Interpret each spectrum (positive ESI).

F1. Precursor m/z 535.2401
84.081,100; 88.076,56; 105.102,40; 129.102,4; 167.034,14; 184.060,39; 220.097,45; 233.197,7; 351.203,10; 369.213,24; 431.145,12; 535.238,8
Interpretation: Low-mass fragments fit 105.102 C4H13N2O+, 88.076 C4H10NO+, 84.081 C5H10N+. Commonly read as 84.081 (lysine or pipecolate immonium), though other structures fit. Tentative formulas, best first: C25H35N4O9+ 0.18. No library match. Retention time: 4.4 min.

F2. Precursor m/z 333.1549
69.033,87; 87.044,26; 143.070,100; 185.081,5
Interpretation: Ion formula probably C15H25O8+. Confidence 0.69. Retention time: 4.4 min.
Assigned peaks: 69.033 = C4H5O+; 87.044 = C4H7O2+; 143.070 = C7H11O3+; 185.081 = C9H13O4+
Structure candidates for C15H24O8 [M+H]+, most likely first: C=C(C)C(=O)OCC(O)COCOCC(O)COC(=O)C(=C)C (0.43); none of these (0.57)

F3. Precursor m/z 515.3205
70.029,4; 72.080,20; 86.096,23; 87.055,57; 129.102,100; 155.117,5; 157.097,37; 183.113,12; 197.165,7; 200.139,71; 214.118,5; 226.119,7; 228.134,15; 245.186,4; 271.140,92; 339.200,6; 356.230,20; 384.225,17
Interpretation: Low-mass fragments fit 87.055 C3H7N2O+, 86.096 C5H12N+, 72.080 C4H10N+. Commonly read as 86.096 (leucine or isoleucine immonium), though other structures fit. No formula scored well. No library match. Retention time: 4.5 min.

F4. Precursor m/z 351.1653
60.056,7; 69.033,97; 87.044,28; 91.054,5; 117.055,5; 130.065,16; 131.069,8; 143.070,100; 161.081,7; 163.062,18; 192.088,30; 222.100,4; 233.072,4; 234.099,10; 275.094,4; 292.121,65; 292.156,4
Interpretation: Low-mass fragments fit 143.070 C7H11O3+, 130.065 C9H8N+, 117.055 C5H9O3+, 87.044 C4H7O2+, 69.033 C4H5O+. Commonly read as 130.065 (indole methylene), though other structures fit. No formula scored well. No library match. Retention time: 4.4 min.

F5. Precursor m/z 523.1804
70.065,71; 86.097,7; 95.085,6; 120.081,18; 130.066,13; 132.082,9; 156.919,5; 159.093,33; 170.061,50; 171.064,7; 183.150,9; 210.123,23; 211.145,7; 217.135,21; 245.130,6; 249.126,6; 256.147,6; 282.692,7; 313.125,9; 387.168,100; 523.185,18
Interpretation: Ion formula probably C22H31N6O5S2+. Confidence 0.62. Retention time: 4.5 min.
Assigned peaks: 70.065 = C4H8N+; 86.097 = C5H12N+; 95.085 = C7H11+; 120.081 = C8H10N+; 130.066 = C9H8N+; 170.061 = C6H10N4S+•; 210.123 = C10H16N3O2+; 249.126 = C10H21N2O3S+; 256.147 = C12H22N3OS+
Structure candidates for C22H30N6O5S2 [M+H]+, most likely first: NC(=O)C(Cc1c[nH]c2ccccc12)NC(=O)C1CCCN1C(=O)C(N)CSSCC(N)C(=O)O (in silico) (0.15); none of these (0.85)

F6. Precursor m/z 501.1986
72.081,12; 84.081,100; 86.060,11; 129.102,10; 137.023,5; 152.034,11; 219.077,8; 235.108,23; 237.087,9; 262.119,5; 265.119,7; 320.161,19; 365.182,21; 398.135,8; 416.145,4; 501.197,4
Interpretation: Low-mass fragments fit 129.102 C6H13N2O+, 86.060 C4H8NO+, 84.081 C5H10N+, 72.081 C4H10N+. Commonly read as 84.081 (lysine or pipecolate immonium), though other structures fit. Tentative formulas, best first: C24H29N4O8+ 0.13. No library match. Retention time: 4.5 min.

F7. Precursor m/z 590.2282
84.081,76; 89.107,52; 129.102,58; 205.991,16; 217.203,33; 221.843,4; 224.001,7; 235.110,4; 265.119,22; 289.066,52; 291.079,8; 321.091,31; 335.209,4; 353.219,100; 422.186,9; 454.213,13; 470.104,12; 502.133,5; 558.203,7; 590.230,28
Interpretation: Low-mass fragments fit 129.102 C6H13N2O+, 89.107 C4H13N2+, 84.081 C5H10N+. Commonly read as 84.081 (lysine or pipecolate immonium), though other structures fit. No formula scored well. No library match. Retention time: 4.4 min.

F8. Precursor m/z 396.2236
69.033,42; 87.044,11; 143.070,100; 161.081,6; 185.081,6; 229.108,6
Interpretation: Ion formula probably C18H30N5O5+. This scan alone may not settle the call. Confidence 0.80. Retention time: 4.4 min.
Assigned peaks: 69.033 = C4H5O+; 87.044 = C4H7O2+; 143.070 = C7H11O3+; 229.108 = C11H17O5+

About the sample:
Species: Burkholderia
Acquired on: Orbitrap ID-X
Method: Orbitrap ID-X LC-MS/MS
Extract: butanol
Medium: M9
Dataset: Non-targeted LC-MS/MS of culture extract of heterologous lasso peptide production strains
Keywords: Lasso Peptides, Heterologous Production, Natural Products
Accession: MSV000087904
